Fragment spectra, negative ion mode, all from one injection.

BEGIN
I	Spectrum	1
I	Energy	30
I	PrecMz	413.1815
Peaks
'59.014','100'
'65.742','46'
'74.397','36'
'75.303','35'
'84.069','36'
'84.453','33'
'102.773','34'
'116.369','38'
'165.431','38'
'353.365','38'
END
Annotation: Best ion formula, uncertain: C20H29O9-. Another ion of the same compound would help confirm this. Some main peaks are unassigned, so the spectrum may be mixed. The spectrum may be mixed. RT 154 s.

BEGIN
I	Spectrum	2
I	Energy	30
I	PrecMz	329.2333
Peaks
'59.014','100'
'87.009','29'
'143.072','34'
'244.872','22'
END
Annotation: Best ion formula, uncertain: C18H33O5-. The spectrum may be mixed. RT 155 s.
Annotated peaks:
- m/z 143.072 C7H11O3-
- m/z 87.009 C3H3O3-
- m/z 59.014 C2H3O2-

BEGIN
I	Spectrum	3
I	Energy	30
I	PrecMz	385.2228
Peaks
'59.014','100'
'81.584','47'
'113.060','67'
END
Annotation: Best ion formula, uncertain: C20H33O7-. The spectrum may be mixed. RT 155 s.
Annotated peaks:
- m/z 113.060 C6H9O2-
- m/z 59.014 C2H3O2-

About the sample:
Sample origin: Caenorhabditis elegans
Acquired on: Thermo Orbitrap ID-X Tribrid
Preparation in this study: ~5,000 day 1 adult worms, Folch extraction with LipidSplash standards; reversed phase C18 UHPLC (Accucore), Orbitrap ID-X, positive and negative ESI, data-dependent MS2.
Sample: time: day 1 adult; genotype: osm-8(dr170) ptr-23(dr180) double mutant; material: whole worms (day 1 adults); method: negative mode lipidomics, C18; medium: NGM plates with OP50, 51 mM NaCl
Title: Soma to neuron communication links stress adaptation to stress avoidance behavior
